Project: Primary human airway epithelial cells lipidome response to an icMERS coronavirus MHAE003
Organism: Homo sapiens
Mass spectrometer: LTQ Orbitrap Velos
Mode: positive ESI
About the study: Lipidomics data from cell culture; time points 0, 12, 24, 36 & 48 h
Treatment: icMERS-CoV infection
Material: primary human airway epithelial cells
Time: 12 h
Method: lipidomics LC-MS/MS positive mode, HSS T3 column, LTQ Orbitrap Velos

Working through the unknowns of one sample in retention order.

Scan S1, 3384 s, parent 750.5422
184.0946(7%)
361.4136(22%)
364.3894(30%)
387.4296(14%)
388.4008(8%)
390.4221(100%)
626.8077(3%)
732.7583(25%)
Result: Tentatively the lipid PE 38:4 (C43H78NO8P, [M+H-H2O]+). Confidence 0.59.

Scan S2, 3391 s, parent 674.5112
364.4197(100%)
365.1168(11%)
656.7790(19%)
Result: Ion formula probably C37H73NO7P+. Much of the strong signal is not assigned to this ion.

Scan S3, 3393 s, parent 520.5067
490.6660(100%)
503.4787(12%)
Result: Composition C34H66NO2+; not identified further. A better scan would help confirm this. Much of the strong signal is not assigned to this ion.

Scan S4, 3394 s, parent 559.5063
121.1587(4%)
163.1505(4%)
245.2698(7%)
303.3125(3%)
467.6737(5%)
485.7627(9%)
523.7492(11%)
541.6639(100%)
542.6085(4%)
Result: Likely inorganic or metal-containing ion. Confidence 0.65.

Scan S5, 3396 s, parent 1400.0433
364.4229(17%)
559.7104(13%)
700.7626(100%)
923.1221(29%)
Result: Ion formula probably C78H149N2O14P2+. Another ion of the same compound would help confirm this. Much of the strong signal is not assigned to this ion.

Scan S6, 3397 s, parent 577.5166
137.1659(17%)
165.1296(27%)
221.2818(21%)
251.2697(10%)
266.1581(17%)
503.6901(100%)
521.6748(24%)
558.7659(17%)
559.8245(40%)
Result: Composition C37H69O4+; not identified further. A better scan would help confirm this.

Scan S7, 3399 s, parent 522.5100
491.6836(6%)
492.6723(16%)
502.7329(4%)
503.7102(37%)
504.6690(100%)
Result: Likely inorganic or metal-containing ion. Confidence 0.65.

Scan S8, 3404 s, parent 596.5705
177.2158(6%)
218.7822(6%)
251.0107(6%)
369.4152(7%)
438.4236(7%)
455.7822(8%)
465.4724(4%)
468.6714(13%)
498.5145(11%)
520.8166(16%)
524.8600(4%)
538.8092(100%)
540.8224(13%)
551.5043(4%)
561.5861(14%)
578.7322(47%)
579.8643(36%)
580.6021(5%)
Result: Likely inorganic or metal-containing ion. Confidence 0.65.

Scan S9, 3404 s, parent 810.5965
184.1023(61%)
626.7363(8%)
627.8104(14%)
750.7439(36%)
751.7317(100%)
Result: Ion formula probably C46H85NO8P+. Much of the strong signal is not assigned to this ion.

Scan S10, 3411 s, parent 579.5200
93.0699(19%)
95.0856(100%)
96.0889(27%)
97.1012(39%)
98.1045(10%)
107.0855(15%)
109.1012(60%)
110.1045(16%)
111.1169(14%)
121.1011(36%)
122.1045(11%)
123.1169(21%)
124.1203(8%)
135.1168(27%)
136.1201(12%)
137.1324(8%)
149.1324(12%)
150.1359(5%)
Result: Small ions: 149.1324 C11H17+, 137.1324 C10H17+, 135.1168 C10H15+, 123.1169 C9H15+, 121.1011 C9H13+, 111.1169 C8H15+, 109.1012 C8H13+, 107.0855 C8H11+, 97.1012 C7H13+, 95.0856 C7H11+, 93.0699 C7H9+.

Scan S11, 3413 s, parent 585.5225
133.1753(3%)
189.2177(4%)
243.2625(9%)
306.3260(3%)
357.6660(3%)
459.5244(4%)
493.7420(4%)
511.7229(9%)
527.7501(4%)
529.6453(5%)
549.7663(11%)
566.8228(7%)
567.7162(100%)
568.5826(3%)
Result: Likely inorganic or metal-containing ion. Confidence 0.65.

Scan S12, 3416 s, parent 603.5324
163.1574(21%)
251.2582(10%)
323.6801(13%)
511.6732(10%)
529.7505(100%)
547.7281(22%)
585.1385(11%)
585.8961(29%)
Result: Composition C39H71O4+; not identified further. A better scan would help confirm this.

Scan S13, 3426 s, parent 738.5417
349.3773(17%)
376.3697(6%)
390.3714(100%) <C26H48NO+>
720.7302(17%)
Result: Tentatively the lipid PC 34:3 (C42H78NO8P, [M+H-H2O]+). Confidence 0.63.

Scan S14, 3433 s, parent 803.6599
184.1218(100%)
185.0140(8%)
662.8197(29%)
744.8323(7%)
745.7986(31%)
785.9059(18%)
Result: Ion formula probably C45H92N2O7P+. A better scan would help confirm this.

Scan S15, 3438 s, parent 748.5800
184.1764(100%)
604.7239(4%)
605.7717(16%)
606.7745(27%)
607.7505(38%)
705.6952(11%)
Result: Ion formula probably C41H83NO8P+. A better scan would help confirm this. Much of the strong signal is not assigned to this ion.

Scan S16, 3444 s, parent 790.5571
184.0731(100%) <C5H15NO4P+>
185.0768(34%)
186.0774(33%)
187.0808(7%)
605.5488(25%) <C39H73O4+>
649.5126(3%)
Result: Likely formula C42H80NO10P ([M+H]+, ion C42H81NO10P+). A better scan would help confirm this. Confidence 0.86.

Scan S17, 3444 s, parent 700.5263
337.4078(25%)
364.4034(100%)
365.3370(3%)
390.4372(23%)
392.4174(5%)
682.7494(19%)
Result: Ion formula probably C39H75NO7P+.

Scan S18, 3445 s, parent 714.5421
376.4574(39%)
378.4382(13%)
390.4115(100%) <C27H52N+>
391.0589(7%)
404.4591(4%)
573.6865(4%)
696.7933(20%)
Result: Likely formula C40H76NO7P ([M+H]+, ion C40H77NO7P+). A better scan would help confirm this. Confidence 0.93.

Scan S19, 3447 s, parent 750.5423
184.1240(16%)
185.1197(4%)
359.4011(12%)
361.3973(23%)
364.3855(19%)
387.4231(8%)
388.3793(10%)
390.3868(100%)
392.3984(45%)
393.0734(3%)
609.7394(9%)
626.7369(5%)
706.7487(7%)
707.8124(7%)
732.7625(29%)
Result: Tentatively the lipid PE 38:4 (C43H78NO8P, [M+H-H2O]+).

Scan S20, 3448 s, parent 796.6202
184.2050(100%) <C12H26N+>
613.7985(5%)
654.8470(4%)
655.8254(32%)
737.7574(25%)
Result: Likely formula C46H88NO8P ([M+H-H2O]+, ion C46H87NO7P+). Confidence 0.74.

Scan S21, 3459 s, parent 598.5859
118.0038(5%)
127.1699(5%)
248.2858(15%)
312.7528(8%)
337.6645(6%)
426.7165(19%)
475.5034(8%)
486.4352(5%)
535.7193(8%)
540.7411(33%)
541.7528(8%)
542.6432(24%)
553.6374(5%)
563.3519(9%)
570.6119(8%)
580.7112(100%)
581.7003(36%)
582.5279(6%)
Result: Likely inorganic or metal-containing ion. Confidence 0.65.

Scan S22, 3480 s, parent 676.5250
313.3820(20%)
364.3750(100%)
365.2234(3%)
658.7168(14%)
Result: Composition C37H75NO7P+; not identified further. A better scan would help confirm this. Much of the strong signal is not assigned to this ion.

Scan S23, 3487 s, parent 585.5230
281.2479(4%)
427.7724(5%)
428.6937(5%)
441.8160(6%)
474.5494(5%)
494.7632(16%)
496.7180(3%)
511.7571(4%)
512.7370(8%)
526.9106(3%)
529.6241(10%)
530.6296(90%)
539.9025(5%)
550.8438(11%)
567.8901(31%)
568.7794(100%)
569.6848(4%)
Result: Likely inorganic or metal-containing ion. Confidence 0.65.

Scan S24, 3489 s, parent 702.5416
313.3752(11%)
364.3943(100%) <C25H50N+>
390.4180(65%)
561.7117(3%)
684.7806(22%)
Result: Ion formula probably C39H77NO7P+. Confidence 0.69.

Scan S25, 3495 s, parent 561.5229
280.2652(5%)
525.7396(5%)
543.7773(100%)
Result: Likely inorganic or metal-containing ion. Confidence 0.65.
